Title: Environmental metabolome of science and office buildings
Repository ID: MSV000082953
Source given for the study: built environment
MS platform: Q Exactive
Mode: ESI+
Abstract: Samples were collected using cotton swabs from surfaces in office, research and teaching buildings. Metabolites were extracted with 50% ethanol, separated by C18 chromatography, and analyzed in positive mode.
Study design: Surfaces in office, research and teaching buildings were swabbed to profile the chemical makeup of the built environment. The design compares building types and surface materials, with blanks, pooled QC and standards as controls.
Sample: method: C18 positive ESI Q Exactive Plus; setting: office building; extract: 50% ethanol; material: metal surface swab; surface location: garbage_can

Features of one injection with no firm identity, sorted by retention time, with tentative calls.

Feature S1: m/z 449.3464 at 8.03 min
57.0701 83 C4H9+
71.0855 77 C5H11+
85.1011 54 C6H13+
87.0439 999 C4H7O2+
89.0596 128
103.0389 38
103.0755 22
133.0858 45
369.2969 505
370.3000 81
Result: Ion formula probably C24H49O7+.
Ranked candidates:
CCCCCCCCCCOCCOCCOCCOCCOCCOCCOCCO as [M+H-H2O]+ 0.16
CCCCCCCCCCCCOCCOCCOCCOCCOCCOC(C)=O as [M+H]+ 0.13
CCCCCCCCCCCCOCCOCCOCCOCCOCCC(=O)OC as [M+H]+ 0.06
something else 0.65

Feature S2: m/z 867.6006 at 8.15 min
81.0697 13 C6H9+
89.0596 35 C4H9O2+
95.0854 14 C7H11+
107.0855 12 C8H11+
109.1012 12 C8H13+
125.0962 14 C8H13O+
133.0856 19 C6H13O3+
227.1270 12 C12H19O4+
747.5222 29
867.6041 999 precursor
Result: Ion C43H88NaO15+, likely [M+Na]+ of C43H88O15; structure open. Likely class: Organooxygen compounds. Another ion of the same compound would help confirm this.

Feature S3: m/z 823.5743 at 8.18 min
71.0855 23 C5H11+
85.1010 14 C6H13+
89.0595 71 C4H9O2+
95.0853 13 C7H11+
133.0858 32 C6H13O3+
177.1123 15 C8H17O4+
184.0734 19 C9H12O4+•
703.4952 44 C36H72NaO11+
704.4954 15
823.5723 999 precursor
Result: Ion C41H84NaO14+, likely [M+Na]+ of C41H84O14; structure open. Likely class: Organooxygen compounds. Another ion of the same compound would help confirm this.

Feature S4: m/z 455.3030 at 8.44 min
57.0701 310 C4H9+
71.0855 288 C5H11+
85.1011 200 C6H13+
89.0596 999 C4H9O2+
95.0855 202 C7H11+
111.0803 314 C7H11O+
133.0858 275 C6H13O3+
151.0963 780 C6H15O4+
181.1221 178 C11H17O2+
375.3465 173 C22H47O4+ (SO3 lost)
Result: Ion formula probably C22H47O7S+.
Ranked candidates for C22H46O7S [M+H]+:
2-[2-(2-hexadecoxyethoxy)ethoxy]ethyl hydrogen sulfate, CCCCCCCCCCCCCCCCOCCOCCOCCOS(=O)(=O)O 0.38
something else 0.62

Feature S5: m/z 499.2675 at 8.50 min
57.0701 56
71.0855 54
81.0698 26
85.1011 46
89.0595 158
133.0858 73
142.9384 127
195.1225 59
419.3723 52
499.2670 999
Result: Fragments with one fitting formula: 133.0858 C6H13O3+, 89.0595 C4H9O2+, 85.1011 C6H13+, 81.0698 C6H9+, 71.0855 C5H11+, 57.0701 C4H9+. No formula scored well. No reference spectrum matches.

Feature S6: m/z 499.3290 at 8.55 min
57.0701 333 C4H9+
71.0855 358 C5H11+
85.1010 261 C6H13+
89.0595 999 C4H9O2+
123.0802 161 C8H11O+
133.0857 453 C6H13O3+
142.9383 224
195.1224 412 C8H19O5+
313.2737 125 C19H37O3+
419.3718 379 C24H51O5+ (SO3 lost)
Result: [M+H]+ of C24H50O8S; a weak lead is CCCCCCCCCCCCCCCCOCCOCCOCCOCCOS(=O)(=O)O or something close to it. Likely class: Organic sulfuric acids and derivatives.
Ranked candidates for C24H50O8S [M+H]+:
CCCCCCCCCCCCCCCCOCCOCCOCCOCCOS(=O)(=O)O 0.50
something else 0.50

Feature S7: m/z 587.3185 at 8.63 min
57.0701 30 C4H9+
59.0493 11 C3H7O+
71.0855 31 C5H11+
85.1011 22 C6H13+
89.0596 58
133.0857 30
142.9384 32
467.3695 70
507.3625 23
587.3208 999 precursor
Result: Ion formula probably C29H43N6O7+. The call may need more than this one scan.

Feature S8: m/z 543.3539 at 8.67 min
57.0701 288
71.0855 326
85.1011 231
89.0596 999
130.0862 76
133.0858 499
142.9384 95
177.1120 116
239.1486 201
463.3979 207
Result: Losses from the precursor: SO3 to 463.3979. Fragments with one fitting formula: 133.0858 C6H13O3+, 130.0862 C6H12NO2+, 89.0596 C4H9O2+, 85.1011 C6H13+, 71.0855 C5H11+, 57.0701 C4H9+. No formula scored well. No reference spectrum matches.

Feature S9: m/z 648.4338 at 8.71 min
57.0701 227 C4H9+
59.0494 134 C3H7O+
71.0855 275 C5H11+
85.1011 204 C6H13+
89.0596 999 C4H9O2+
133.0858 576 C6H13O3+
177.1118 186 C8H17O4+
327.2004 120 C14H31O8+
551.4515 465 C30H63O8+ (H3NO3S lost)
568.4774 213
Result: Ion C30H66NO11S+, likely [M+NH4]+ of C30H62O11S; structure open.
Ranked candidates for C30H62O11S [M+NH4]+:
CCCCCCCCCCCCCCCCOCCOCCOCCOCCOCCOCCOCCOS(=O)(=O)O 0.50
something else 0.50

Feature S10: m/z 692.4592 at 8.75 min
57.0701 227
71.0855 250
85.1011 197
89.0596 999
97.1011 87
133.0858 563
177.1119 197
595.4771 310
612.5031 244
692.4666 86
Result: Losses from the precursor: SO3 to 612.5031. Fragments with one fitting formula: 133.0858 C6H13O3+, 97.1011 C7H13+, 89.0596 C4H9O2+, 85.1011 C6H13+, 71.0855 C5H11+, 57.0701 C4H9+. No formula scored well. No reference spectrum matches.

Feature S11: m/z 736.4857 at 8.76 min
57.0701 229 C4H9+
71.0855 283 C5H11+
85.1010 204 C6H13+
89.0595 999 C4H9O2+
130.0861 75
133.0857 536 C6H13O3+
177.1119 190 C8H17O4+
639.5018 219 C34H71O10+ (H3NO3S lost)
640.5059 74
656.5297 256
Result: [M+NH4]+ of C34H70O13S; a weak lead is CCCCCCCCCCCCCCCCOCCOCCOCCOCCOCCOCCOCCOCCOCCOS(=O)(=O)O or something close to it.
Ranked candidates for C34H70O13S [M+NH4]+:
CCCCCCCCCCCCCCCCOCCOCCOCCOCCOCCOCCOCCOCCOCCOS(=O)(=O)O 0.52
something else 0.48

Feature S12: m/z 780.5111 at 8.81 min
57.0701 260 C4H9+
71.0855 261 C5H11+
85.1010 190 C6H13+
89.0595 999 C4H9O2+
97.1010 91 C7H13+
117.0907 90 C6H13O2+
133.0857 579 C6H13O3+
177.1118 204 C8H17O4+
683.5283 184 C36H75O11+ (H3NO3S lost)
700.5544 233
Result: Ion formula probably C36H78NO14S+.
Ranked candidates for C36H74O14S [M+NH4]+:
CCCCCCCCCCCCCCCCOCCOCCOCCOCCOCCOCCOCCOCCOCCOCCOS(=O)(=O)O 0.49
something else 0.51

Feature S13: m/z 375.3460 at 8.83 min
57.0701 263 C4H9+
71.0855 256 C5H11+
83.0854 25
85.1011 183 C6H13+
89.0595 999
97.1010 30
107.0701 62 C4H11O3+
130.0861 98
133.0857 178
151.0962 367 C6H15O4+
Result: [M+H]+ of C22H46O4; a weak lead is 2-[2-(2-hexadecoxyethoxy)ethoxy]ethanol, CCCCCCCCCCCCCCCCOCCOCCOCCO or something close to it. Likely class: Organooxygen compounds.
Ranked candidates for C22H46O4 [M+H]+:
2-[2-(2-hexadecoxyethoxy)ethoxy]ethanol, CCCCCCCCCCCCCCCCOCCOCCOCCO 0.68
something else 0.32

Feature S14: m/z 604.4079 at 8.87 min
57.0701 233 C4H9+
71.0855 289 C5H11+
85.1010 189 C6H13+
89.0595 999 C4H9O2+
133.0857 546 C6H13O3+
177.1117 169 C8H17O4+
283.1747 157 C12H27O7+
507.4245 585 C28H59O7+ (H3NO3S lost)
508.4275 114
524.4506 99
Result: [M+NH4]+ of C28H58O10S; a weak lead is CCCCCCCCCCCCCCCCOCCOCCOCCOCCOCCOCCOS(=O)(=O)O or something close to it. Likely class: Organic sulfuric acids and derivatives.
Ranked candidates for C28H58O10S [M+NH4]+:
CCCCCCCCCCCCCCCCOCCOCCOCCOCCOCCOCCOS(=O)(=O)O 0.67
something else 0.33

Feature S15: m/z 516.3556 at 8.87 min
57.0701 273 C4H9+
71.0855 311 C5H11+
85.1010 219 C6H13+
89.0595 999 C4H9O2+
133.0857 436 C6H13O3+
177.1118 124 C8H17O4+
195.1224 350 C8H19O5+
203.1788 86 C15H23+
419.3724 813 C24H51O5+ (H3NO3S lost)
420.3749 122
Result: [M+NH4]+ of C24H50O8S; a weak lead is CCCCCCCCCCCCCCCCOCCOCCOCCOCCOS(=O)(=O)O or something close to it.
Ranked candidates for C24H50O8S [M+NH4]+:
CCCCCCCCCCCCCCCCOCCOCCOCCOCCOS(=O)(=O)O 0.63
something else 0.37

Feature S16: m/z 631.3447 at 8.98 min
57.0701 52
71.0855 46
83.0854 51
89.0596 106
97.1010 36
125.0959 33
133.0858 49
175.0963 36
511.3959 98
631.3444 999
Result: Fragments with one fitting formula: 133.0858 C6H13O3+, 125.0959 C8H13O+, 97.1010 C7H13+, 89.0596 C4H9O2+, 83.0854 C6H11+, 71.0855 C5H11+, 57.0701 C4H9+. No formula scored well. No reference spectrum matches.

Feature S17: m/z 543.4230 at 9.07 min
57.0701 28 C4H9+
71.0855 25 C5H11+
85.1011 18 C6H13+
89.0596 74
97.1009 10 C7H13+
133.0857 35
142.9384 13
177.1117 9
463.3988 9 C26H55O6+ (C3H5NaO lost)
543.4229 999 precursor
Result: Ion formula probably C29H60NaO7+. Another ion of the same compound would help confirm this.

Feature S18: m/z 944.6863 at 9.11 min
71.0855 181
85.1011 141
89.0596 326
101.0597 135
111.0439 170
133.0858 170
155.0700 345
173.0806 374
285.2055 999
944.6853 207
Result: Fragments with one fitting formula: 173.0806 C8H13O4+, 155.0700 C8H11O3+, 133.0858 C6H13O3+, 111.0439 C6H7O2+, 101.0597 C5H9O2+, 89.0596 C4H9O2+, 85.1011 C6H13+, 71.0855 C5H11+. No formula scored well. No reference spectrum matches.

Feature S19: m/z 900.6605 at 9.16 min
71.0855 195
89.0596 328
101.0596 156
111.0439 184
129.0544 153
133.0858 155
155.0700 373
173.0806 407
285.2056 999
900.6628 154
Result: Fragments with one fitting formula: 173.0806 C8H13O4+, 155.0700 C8H11O3+, 133.0858 C6H13O3+, 129.0544 C6H9O3+, 111.0439 C6H7O2+, 101.0596 C5H9O2+, 89.0596 C4H9O2+, 71.0855 C5H11+. No formula scored well. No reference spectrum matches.

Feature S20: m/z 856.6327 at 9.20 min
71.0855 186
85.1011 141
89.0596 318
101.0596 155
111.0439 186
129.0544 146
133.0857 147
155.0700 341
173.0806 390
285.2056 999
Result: Fragments with one fitting formula: 173.0806 C8H13O4+, 155.0700 C8H11O3+, 133.0857 C6H13O3+, 129.0544 C6H9O3+, 111.0439 C6H7O2+, 101.0596 C5H9O2+, 89.0596 C4H9O2+, 85.1011 C6H13+, 71.0855 C5H11+. No formula scored well. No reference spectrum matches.

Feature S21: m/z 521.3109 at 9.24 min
59.0483 21
441.3542 999 C24H50NaO5+ (SO3 lost)
442.3575 136
Result: [M+Na]+ of C24H50O8S; a weak lead is CCCCCCCCCCCCCCCCOCCOCCOCCOCCOS(=O)(=O)O or something close to it. Another ion of the same compound would help confirm this.

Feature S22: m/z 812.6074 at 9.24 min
71.0855 180 C5H11+
85.1010 147 C6H13+
89.0596 282 C4H9O2+
101.0596 152 C5H9O2+
111.0439 178 C6H7O2+
129.0544 145 C6H9O3+
133.0857 141 C6H13O3+
155.0700 328 C8H11O3+
173.0806 402 C8H13O4+
285.2055 999 C16H29O4+
Result: Ion C42H86NO13+, likely [M+NH4]+ of C42H82O13; structure open. This scan alone may not settle the call.
Ranked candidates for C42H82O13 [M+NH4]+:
CCCCCCCCCCCC(=O)OCCOCCOCCOCCOCCOCCOCCOCCOCCOCCOC(=O)CCCCCCCCC 0.26
CCCCCCCCCCCCCC(=O)OCCOCCOCCOCCOCCOCCOCCOCCOCCOCCOC(=O)CCCCCCC (in silico) 0.08
something else 0.66

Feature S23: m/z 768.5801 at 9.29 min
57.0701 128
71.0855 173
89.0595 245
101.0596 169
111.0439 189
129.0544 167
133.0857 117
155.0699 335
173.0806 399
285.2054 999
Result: Fragments with one fitting formula: 173.0806 C8H13O4+, 155.0699 C8H11O3+, 133.0857 C6H13O3+, 129.0544 C6H9O3+, 111.0439 C6H7O2+, 101.0596 C5H9O2+, 89.0595 C4H9O2+, 71.0855 C5H11+, 57.0701 C4H9+. No formula scored well. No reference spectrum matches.

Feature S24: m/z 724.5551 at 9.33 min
57.0701 125 C4H9+
71.0855 174 C5H11+
89.0595 216
101.0596 172 C5H9O2+
111.0439 205 C6H7O2+
129.0544 180 C6H9O3+
147.0649 125 C6H11O4+
155.0699 347 C8H11O3+
173.0806 415 C8H13O4+
285.2055 999 C16H29O4+
Result: Ion formula probably C38H78NO11+.
Ranked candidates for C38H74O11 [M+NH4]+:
CCCCCCCCCCCCCCCCCCOCCOCCOCCOCCOCCOCCOCCOC(=O)CCCCC(=O)O 0.31
something else 0.69

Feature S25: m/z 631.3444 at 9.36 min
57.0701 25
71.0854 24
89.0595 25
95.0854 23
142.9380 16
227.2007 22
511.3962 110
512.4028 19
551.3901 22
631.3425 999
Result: Fragments with one fitting formula: 95.0854 C7H11+, 89.0595 C4H9O2+, 71.0854 C5H11+, 57.0701 C4H9+. No formula scored well. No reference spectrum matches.

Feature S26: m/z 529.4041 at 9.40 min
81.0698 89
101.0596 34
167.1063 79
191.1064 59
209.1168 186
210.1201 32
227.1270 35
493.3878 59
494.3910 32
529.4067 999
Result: Fragments with one fitting formula: 101.0596 C5H9O2+, 81.0698 C6H9+. No formula scored well. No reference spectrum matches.

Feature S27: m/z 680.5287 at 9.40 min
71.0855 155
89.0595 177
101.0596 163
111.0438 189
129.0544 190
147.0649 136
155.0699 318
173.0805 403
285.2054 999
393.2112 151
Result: Fragments with one fitting formula: 173.0805 C8H13O4+, 155.0699 C8H11O3+, 147.0649 C6H11O4+, 129.0544 C6H9O3+, 111.0438 C6H7O2+, 101.0596 C5H9O2+, 89.0595 C4H9O2+, 71.0855 C5H11+. Formula candidates: C36H74NO10+, score 0.32. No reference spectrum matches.

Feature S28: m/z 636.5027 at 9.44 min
71.0855 132 C5H11+
89.0595 120
101.0596 187 C5H9O2+
111.0439 208 C6H7O2+
129.0544 211 C6H9O3+
147.0649 167 C6H11O4+
155.0699 341 C8H11O3+
173.0806 415 C8H13O4+
285.2055 999 C16H29O4+
349.1850 228 C16H29O8+
Result: Ion formula probably C34H70NO9+. Another ion of the same compound would help confirm this.

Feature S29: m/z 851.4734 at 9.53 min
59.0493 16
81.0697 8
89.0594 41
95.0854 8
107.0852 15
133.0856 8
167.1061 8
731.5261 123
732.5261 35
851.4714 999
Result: Fragments with one fitting formula: 133.0856 C6H13O3+, 107.0852 C8H11+, 95.0854 C7H11+, 89.0594 C4H9O2+, 81.0697 C6H9+, 59.0493 C3H7O+. No formula scored well. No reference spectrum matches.

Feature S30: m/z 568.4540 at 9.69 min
57.0702 339 C4H9+
71.0856 412 C5H11+
85.1012 308 C6H13+
89.0596 999
133.0859 536
167.1065 343 C10H15O2+
183.1015 994 C10H15O3+
195.1015 682 C11H15O3+
277.1795 416 C17H25O3+
295.1902 574 C17H27O4+
Result: Ion formula probably C33H62NO6+. Another ion of the same compound would help confirm this.

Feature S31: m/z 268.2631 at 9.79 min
57.0701 40 C4H9+
69.0699 36 C5H9+
73.0284 147
81.0697 36 C6H9+
95.0854 36 C7H11+
148.0753 61
195.1227 39
210.1849 36 C13H24NO+ (C4H10 lost)
228.2321 89 C14H30NO+ (C3H4 lost)
268.2630 999 precursor
Result: Ion formula probably C17H34NO+.

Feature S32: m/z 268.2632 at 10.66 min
57.0701 89 C4H9+
71.0855 77 C5H11+
73.0283 157
81.0698 64 C6H9+
95.0853 92 C7H11+
109.1008 48 C8H13+
148.0757 96
227.1051 89
228.2317 171 C14H30NO+ (C3H4 lost)
268.2629 999 precursor
Result: Ion formula probably C17H34NO+.

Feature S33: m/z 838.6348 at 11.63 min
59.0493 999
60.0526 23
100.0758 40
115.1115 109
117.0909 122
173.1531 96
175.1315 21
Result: Fragments with one fitting formula: 173.1531 C10H21O2+, 117.0909 C6H13O2+, 115.1115 C7H15O+, 59.0493 C3H7O+. No formula scored well. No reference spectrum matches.

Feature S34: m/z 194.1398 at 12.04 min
89.0595 704
110.0711 806 C5H8N3+ (C4H8N2 lost)
111.0915 634 C6H11N2+ (C3H5N3 lost)
135.0440 999
135.0912 563 C8H11N2+ (CH5N3 lost)
135.1166 785
136.0865 807 C7H10N3+ (C2H6N2 lost)
151.0974 647 C7H11N4+ (C2H5N lost)
152.0816 659
153.1134 611 C7H13N4+ (C2H3N lost)
Result: Ion formula probably C9H16N5+.
